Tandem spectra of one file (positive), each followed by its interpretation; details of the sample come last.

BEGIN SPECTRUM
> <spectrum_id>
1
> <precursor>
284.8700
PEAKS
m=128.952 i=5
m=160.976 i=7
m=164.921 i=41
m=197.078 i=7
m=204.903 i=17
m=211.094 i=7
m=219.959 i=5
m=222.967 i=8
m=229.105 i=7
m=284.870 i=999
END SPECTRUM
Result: Reads as inorganic or metal-containing ion. Retention time: 10.6 min.

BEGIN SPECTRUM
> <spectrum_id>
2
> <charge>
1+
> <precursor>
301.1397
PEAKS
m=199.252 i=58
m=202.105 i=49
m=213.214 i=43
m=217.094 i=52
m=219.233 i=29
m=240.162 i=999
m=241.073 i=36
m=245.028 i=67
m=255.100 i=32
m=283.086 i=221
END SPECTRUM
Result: Ion formula probably C16H22NaO4+. Another ion of the same compound would help confirm this. Retention time: 10.7 min.

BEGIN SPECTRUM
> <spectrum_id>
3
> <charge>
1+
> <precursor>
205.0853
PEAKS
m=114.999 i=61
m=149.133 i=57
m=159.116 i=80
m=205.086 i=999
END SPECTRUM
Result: Ion formula probably C12H13O3+. This scan alone may not settle the call. Retention time: 10.7 min.

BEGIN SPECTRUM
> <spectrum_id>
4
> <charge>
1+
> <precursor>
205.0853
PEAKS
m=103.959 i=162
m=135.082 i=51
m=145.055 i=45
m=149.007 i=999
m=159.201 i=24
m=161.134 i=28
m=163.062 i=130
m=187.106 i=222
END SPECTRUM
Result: Ion formula probably C12H13O3+. This scan alone may not settle the call. Much of the strong signal is not assigned to this ion. Retention time: 10.7 min.

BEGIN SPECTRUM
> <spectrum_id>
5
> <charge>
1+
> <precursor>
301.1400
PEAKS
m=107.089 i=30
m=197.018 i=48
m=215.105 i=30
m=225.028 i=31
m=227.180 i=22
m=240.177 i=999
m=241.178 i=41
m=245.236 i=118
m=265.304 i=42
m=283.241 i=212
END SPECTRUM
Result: Composition C16H22NaO4+; not identified further. Another ion of the same compound would help confirm this. Retention time: 10.8 min.

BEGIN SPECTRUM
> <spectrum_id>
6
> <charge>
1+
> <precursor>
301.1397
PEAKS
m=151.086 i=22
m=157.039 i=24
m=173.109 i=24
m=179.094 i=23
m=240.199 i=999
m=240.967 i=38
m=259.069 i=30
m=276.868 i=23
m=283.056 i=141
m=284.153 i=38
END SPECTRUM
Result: Composition C16H22NaO4+; not identified further. Another ion of the same compound would help confirm this. Retention time: 11.0 min.

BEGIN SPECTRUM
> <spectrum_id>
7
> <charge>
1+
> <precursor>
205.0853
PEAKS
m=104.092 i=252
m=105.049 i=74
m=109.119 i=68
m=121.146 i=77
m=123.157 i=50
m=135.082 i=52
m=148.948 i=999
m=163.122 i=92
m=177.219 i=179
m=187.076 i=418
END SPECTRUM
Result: Ion formula probably C12H13O3+. This scan alone may not settle the call. Much of the strong signal is not assigned to this ion. Retention time: 11.0 min.

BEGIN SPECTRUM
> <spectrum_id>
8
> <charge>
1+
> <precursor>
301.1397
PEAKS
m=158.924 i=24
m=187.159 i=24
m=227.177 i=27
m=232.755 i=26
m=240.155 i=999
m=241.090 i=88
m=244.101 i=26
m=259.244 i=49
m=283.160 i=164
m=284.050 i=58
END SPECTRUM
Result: Composition C16H22NaO4+; not identified further. Another ion of the same compound would help confirm this. Retention time: 11.1 min.

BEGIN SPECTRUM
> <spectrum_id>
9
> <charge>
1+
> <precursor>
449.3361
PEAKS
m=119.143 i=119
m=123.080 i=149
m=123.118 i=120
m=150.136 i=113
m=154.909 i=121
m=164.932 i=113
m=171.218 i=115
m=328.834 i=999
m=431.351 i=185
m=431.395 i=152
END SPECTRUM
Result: Ion formula probably C26H45N2O4+. This scan alone may not settle the call. Much of the strong signal is not assigned to this ion. Retention time: 11.2 min.

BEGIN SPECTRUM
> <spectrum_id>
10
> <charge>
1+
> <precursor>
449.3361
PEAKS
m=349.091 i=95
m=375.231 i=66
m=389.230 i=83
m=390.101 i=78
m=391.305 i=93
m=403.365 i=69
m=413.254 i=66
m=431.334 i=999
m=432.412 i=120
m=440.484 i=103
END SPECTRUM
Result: Ion formula probably C26H45N2O4+. This scan alone may not settle the call. Much of the strong signal is not assigned to this ion. Retention time: 11.3 min.

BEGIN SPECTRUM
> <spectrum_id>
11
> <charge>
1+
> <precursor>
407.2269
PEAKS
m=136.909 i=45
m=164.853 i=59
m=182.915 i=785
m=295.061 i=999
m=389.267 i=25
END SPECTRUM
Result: Composition C20H39O4S2+; not identified further. This scan alone may not settle the call. Much of the strong signal is not assigned to this ion. Retention time: 11.3 min.

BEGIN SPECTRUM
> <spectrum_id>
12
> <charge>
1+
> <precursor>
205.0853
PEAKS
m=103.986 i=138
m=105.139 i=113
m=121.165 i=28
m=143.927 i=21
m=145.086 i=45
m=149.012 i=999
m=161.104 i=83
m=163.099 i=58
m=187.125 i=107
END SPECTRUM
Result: Ion formula probably C12H13O3+. This scan alone may not settle the call. Much of the strong signal is not assigned to this ion. Retention time: 11.5 min.

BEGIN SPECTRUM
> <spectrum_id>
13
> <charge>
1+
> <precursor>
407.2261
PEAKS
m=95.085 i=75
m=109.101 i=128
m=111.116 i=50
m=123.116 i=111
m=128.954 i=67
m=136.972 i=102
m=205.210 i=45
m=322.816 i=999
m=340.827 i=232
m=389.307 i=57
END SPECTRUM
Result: Low-mass fragments fit 109.101 C8H13+, 95.085 C7H11+. Retention time: 11.5 min.

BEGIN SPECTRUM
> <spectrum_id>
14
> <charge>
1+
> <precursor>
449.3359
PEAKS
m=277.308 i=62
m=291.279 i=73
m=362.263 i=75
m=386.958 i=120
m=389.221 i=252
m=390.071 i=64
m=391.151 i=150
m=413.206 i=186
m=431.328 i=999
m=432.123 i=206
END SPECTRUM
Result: Ion formula probably C26H45N2O4+. Retention time: 11.6 min.
Assigned peaks: m/z 291.279 C19H35N2+ loss of C7H10O4; m/z 431.328 C26H43N2O3+ loss of H2O

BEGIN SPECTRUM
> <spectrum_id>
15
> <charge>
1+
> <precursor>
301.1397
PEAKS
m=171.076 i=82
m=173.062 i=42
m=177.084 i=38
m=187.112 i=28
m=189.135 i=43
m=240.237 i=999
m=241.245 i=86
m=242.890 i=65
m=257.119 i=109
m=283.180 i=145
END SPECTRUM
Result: Composition C16H22NaO4+; not identified further. Another ion of the same compound would help confirm this. Retention time: 11.6 min.

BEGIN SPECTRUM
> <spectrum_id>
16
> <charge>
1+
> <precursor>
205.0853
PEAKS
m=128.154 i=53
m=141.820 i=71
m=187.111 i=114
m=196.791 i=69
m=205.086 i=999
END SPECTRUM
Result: Ion formula probably C12H13O3+. This scan alone may not settle the call. Retention time: 11.6 min.

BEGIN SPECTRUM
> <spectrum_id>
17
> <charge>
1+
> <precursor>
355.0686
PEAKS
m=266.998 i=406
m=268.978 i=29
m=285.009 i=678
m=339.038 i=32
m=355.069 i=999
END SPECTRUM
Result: Reads as siloxane background ion. Retention time: 11.6 min.

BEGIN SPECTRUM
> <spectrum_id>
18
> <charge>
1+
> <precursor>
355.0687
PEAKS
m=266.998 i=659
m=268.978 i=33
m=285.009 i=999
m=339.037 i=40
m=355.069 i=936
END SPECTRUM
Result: Reads as siloxane background ion. Retention time: 11.9 min.

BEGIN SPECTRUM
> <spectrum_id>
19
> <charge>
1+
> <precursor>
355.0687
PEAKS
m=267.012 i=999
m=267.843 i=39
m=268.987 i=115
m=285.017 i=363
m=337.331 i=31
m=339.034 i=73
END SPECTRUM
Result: Reads as siloxane background ion. This scan alone may not settle the call. Retention time: 11.9 min.

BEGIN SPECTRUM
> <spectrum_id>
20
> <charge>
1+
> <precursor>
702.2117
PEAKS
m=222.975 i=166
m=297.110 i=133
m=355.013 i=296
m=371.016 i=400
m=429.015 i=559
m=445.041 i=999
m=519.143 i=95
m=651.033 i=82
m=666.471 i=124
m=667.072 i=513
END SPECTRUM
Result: Reads as siloxane background ion. This scan alone may not settle the call. Retention time: 11.9 min.

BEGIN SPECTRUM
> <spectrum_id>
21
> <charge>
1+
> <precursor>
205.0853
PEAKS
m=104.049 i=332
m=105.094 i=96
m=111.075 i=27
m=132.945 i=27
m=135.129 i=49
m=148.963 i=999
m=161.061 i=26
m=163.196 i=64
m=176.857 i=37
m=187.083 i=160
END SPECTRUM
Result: Ion formula probably C12H13O3+. This scan alone may not settle the call. Much of the strong signal is not assigned to this ion. Retention time: 12.0 min.

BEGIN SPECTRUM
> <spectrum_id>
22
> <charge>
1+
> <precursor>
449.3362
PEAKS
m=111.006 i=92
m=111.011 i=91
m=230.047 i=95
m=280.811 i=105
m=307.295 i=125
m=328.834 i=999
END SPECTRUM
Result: Ion formula probably C26H45N2O4+. This scan alone may not settle the call. Retention time: 12.0 min.

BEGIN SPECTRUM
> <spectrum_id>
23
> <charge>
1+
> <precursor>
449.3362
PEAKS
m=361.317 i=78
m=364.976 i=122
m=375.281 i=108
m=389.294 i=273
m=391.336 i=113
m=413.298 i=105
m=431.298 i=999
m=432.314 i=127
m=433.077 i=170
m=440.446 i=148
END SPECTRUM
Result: Ion formula probably C26H45N2O4+. This scan alone may not settle the call. Much of the strong signal is not assigned to this ion. Retention time: 12.0 min.

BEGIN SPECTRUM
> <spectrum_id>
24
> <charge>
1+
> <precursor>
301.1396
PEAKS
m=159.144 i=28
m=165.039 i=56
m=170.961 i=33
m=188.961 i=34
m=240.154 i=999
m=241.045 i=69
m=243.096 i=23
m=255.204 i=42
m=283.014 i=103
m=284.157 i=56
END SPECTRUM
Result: Ion formula probably C16H22NaO4+. This scan alone may not settle the call. Retention time: 12.1 min.

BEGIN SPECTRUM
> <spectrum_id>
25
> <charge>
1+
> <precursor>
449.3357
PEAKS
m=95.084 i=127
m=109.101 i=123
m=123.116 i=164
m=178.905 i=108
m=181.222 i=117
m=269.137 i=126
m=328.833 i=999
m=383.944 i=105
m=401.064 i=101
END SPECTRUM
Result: Ion formula probably C26H45N2O4+. This scan alone may not settle the call. Retention time: 12.2 min.

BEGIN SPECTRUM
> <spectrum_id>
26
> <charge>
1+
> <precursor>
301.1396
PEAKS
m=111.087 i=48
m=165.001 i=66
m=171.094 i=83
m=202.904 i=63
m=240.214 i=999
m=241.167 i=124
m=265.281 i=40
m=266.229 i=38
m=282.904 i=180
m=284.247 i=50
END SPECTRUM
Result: Ion formula probably C16H22NaO4+. This scan alone may not settle the call. Retention time: 12.3 min.

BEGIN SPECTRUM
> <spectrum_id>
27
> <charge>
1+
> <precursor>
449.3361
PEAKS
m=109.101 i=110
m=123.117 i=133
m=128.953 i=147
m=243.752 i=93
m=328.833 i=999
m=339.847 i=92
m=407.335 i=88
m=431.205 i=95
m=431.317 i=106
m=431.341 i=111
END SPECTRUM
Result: Ion formula probably C26H45N2O4+. This scan alone may not settle the call. Retention time: 12.4 min.

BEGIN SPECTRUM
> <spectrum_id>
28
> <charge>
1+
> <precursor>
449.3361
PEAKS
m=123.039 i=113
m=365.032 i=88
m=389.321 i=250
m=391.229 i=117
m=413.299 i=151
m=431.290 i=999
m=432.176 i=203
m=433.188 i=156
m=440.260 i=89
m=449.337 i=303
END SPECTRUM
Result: Ion formula probably C26H45N2O4+. This scan alone may not settle the call. Much of the strong signal is not assigned to this ion. Retention time: 12.4 min.

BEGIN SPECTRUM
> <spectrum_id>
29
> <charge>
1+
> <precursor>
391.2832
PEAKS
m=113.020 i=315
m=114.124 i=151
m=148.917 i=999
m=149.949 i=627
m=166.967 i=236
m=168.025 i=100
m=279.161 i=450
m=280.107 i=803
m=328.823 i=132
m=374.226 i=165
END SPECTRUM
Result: Ion formula probably C24H39O4+. This scan alone may not settle the call. Much of the strong signal is not assigned to this ion. Retention time: 12.4 min.

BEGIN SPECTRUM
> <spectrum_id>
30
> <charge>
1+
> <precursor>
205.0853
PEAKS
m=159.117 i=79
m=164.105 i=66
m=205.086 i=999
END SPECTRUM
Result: Ion formula probably C12H13O3+. This scan alone may not settle the call. Retention time: 12.5 min.

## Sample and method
Instrument: LTQ Velos ETD
Run type: blank
Method: LC-MS/MS lipidomics, positive mode
Dataset: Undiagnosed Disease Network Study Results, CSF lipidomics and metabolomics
